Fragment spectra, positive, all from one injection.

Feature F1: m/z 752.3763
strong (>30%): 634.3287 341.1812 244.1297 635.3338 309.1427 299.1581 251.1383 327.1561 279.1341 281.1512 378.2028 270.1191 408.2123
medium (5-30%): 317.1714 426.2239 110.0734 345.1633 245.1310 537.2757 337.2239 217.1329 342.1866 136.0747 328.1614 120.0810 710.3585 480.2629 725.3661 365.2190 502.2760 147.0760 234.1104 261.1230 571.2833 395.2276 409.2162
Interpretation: Mass differences fit HCN to 725.3661. Low-mass fragments fit 147.0760 C5H11N2O3+, 120.0810 C8H10N+. No formula scored well. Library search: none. It comes off at 4.2 min.

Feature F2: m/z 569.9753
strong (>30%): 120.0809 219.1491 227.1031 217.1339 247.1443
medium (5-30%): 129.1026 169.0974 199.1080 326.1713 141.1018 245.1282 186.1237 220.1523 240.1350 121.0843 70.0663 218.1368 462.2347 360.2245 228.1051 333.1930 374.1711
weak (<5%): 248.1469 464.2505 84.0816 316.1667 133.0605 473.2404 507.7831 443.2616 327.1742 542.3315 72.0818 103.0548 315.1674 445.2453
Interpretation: Low-mass fragments fit 169.0974 C8H13N2O2+, 129.1026 C6H13N2O+, 120.0809 C8H10N+. No formula scored well. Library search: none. It comes off at 4.2 min.

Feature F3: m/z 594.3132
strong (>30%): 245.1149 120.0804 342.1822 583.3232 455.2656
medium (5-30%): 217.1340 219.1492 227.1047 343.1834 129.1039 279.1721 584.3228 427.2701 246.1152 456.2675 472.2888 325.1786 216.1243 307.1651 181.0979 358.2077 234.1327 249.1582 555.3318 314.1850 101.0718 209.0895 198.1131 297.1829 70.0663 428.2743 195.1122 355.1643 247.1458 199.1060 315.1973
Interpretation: Best ion formula, uncertain: C27H48NO13+. The call may need more than this one scan. It comes off at 4.3 min.

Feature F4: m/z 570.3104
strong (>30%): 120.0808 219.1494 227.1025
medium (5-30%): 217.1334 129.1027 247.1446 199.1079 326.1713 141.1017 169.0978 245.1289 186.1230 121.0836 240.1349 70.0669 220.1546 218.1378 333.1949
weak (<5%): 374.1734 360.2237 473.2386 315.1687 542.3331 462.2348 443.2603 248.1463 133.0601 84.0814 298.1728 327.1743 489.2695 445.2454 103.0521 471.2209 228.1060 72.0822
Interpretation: Low-mass fragments fit 169.0978 C8H13N2O2+, 129.1027 C6H13N2O+, 120.0808 C8H10N+. No formula scored well. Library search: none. It comes off at 4.3 min.

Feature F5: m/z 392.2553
strong (>30%): 120.0810 [C8H10N+]
medium (5-30%): 233.1647 [C14H21N2O+] 86.0968 [C5H12N+] 121.0850
weak (<5%): 136.0768 245.1891 103.0525 261.1635 132.1016
Interpretation: Tentatively Phe-Leu-Ile, CCC(C)C(NC(=O)C(CC(C)C)NC(=O)C(N)Cc1ccccc1)C(=O)O or a related isomer (C21H33N3O4, [M+H]+). Class: Polypeptides. It comes off at 4.3 min.

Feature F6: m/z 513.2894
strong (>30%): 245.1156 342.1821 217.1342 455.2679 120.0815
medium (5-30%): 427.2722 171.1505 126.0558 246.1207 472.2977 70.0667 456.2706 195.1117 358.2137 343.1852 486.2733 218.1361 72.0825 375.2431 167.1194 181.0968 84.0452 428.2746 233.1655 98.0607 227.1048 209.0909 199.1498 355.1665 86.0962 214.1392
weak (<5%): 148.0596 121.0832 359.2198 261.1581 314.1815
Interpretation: Low-mass fragments fit 120.0815 C8H10N+, 98.0607 C5H8NO+, 86.0962 C5H12N+. No formula scored well. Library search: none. It comes off at 4.3 min.

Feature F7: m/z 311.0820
strong (>30%): 156.0771 [C6H10N3O2+] 108.0449 [C6H6NO+] 156.0118 [C6H6NO2S+]
medium (5-30%): 311.0817 [precursor] 154.0616 [C6H8N3O2+] 245.1044 [C12H13N4O2+] 173.0590 92.0502 [C6H6N+] 155.0690 218.0234 [C6H8N3O4S+] 230.0797 141.0535 157.0806
weak (<5%): 127.0501 157.0492 109.0484 157.0150
Interpretation: [M+H]+ of C12H14N4O4S, probably Sulfadimethoxine, COc1cc(NS(=O)(=O)c2ccc(N)cc2)nc(OC)n1. Class: Benzene and substituted derivatives. It comes off at 4.3 min.
Structure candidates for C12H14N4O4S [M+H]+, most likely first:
0.79 Sulfadimethoxine, COc1cc(NS(=O)(=O)c2ccc(N)cc2)nc(OC)n1
0.09 sulphamoprine, COc1cc(OC)nc(NS(=O)(=O)c2ccc(N)cc2)n1
0.05 Sulfadoxine, COc1ncnc(NS(=O)(=O)c2ccc(N)cc2)c1OC
0.07 other

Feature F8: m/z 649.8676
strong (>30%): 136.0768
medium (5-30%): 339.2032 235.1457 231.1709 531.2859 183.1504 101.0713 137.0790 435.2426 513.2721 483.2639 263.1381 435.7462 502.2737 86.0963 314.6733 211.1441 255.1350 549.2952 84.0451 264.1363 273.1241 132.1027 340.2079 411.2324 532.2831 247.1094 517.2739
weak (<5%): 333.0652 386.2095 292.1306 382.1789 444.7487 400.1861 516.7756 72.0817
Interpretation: Low-mass fragments fit 101.0713 C4H9N2O+, 86.0963 C5H12N+. No formula scored well. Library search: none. It comes off at 4.3 min.

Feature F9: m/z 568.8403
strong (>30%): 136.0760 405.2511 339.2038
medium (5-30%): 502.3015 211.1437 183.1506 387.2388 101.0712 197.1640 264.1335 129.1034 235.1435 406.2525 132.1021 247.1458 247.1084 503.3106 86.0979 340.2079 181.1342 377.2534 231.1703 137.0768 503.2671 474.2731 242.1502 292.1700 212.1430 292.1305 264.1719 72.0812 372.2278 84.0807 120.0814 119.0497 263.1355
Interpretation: Low-mass fragments fit 136.0760 C8H10NO+, 132.1021 C6H14NO2+, 120.0814 C8H10N+, 101.0712 C4H9N2O+, 84.0807 C5H10N+, 72.0812 C4H10N+. No formula scored well. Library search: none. It comes off at 4.4 min.

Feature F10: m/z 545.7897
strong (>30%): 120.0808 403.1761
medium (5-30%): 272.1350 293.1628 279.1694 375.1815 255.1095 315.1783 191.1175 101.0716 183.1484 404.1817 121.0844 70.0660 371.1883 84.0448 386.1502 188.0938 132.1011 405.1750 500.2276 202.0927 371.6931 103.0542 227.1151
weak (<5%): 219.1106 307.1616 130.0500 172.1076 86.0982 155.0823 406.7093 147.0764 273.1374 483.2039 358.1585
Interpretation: Low-mass fragments fit 120.0808 C8H10N+, 103.0542 C8H7+, 84.0448 C4H6NO+. No formula scored well. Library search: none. It comes off at 4.4 min.

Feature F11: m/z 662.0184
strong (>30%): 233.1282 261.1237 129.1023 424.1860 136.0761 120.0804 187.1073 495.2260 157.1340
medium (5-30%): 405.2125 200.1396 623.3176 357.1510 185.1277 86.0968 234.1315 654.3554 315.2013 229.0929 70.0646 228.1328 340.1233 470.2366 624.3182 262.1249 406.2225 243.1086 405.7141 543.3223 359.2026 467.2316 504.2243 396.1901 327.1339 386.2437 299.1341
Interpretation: Low-mass fragments fit 157.1340 C8H17N2O+, 136.0761 C8H10NO+, 129.1023 C6H13N2O+, 120.0804 C8H10N+, 86.0968 C5H12N+, 70.0646 C4H8N+. No formula scored well. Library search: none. It comes off at 4.4 min.

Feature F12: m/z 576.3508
strong (>30%): 404.7277 405.2290 [C23H33O6+] 390.7302 342.2041 [C17H24N7O+] 183.1496 [C10H19N2O+] 231.1706 [C11H23N2O3+]
medium (5-30%): 391.2316 [C15H31N6O6+] 155.0816 [C7H11N2O2+] 86.0971 [C5H12N+] 410.2522 [C18H32N7O4+] 447.2713 [C22H35N6O4+] 211.1442 [C11H19N2O2+] 342.7061 461.2696 356.2012 467.2733 [C22H37N5O6+•] 70.0661 [C4H8N+] 447.7738 127.0864 [C6H11N2O+] 331.1932 313.6930 405.7295 461.7704 564.3276 317.1970 254.1534 [C17H20NO+] 240.1580 356.7028 393.2252 [C18H29N6O4+] 283.1690 [C19H23O2+] 391.7332 439.2763 411.2542 331.6955 382.2567 [C17H32N7O3+] 507.3040
Interpretation: Best ion formula, uncertain: C28H46N7O6+. The call may need more than this one scan. It comes off at 4.5 min.

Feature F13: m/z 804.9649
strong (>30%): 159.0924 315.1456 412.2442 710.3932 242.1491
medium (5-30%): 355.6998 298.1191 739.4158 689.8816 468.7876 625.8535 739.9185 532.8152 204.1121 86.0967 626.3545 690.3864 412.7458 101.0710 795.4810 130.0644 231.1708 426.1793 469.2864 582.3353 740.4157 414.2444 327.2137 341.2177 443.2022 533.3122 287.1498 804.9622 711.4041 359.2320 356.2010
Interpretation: Low-mass fragments fit 159.0924 C10H11N2+, 101.0710 C4H9N2O+, 86.0967 C5H12N+. No formula scored well. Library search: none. It comes off at 4.6 min.

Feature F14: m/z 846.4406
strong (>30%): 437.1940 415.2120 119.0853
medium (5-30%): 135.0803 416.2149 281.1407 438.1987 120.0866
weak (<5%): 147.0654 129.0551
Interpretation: Low-mass fragments fit 135.0803 C9H11O+, 119.0853 C9H11+. No formula scored well. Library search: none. It comes off at 6.3 min.

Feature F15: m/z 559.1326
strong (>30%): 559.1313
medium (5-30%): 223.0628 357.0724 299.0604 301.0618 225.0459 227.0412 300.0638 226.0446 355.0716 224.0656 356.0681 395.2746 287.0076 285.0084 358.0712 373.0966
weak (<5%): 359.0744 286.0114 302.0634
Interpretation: Reads as siloxane background ion. A better scan would help confirm this. It comes off at 8.9 min.

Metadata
Sample origin: Bos taurus (cow) with fermenting bacteria
Mass spectrometer: maXis
Study design: Metabolite profiling of commercial and homemade yogurts, milk with yogurt culture, and organic milk from a food metabolomics class project. Samples differ by product type and brand, with a few runs of solvent blanks and standards.
Method: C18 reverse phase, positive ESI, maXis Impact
Brand: Sun Valley Dairy
Material: yogurt
Extract: ethanol-water (19:1)
Dataset: Sytem wide MS class 2018 Food group 4 milk yogurt
Keywords: yogurt, milk, food, GFOP
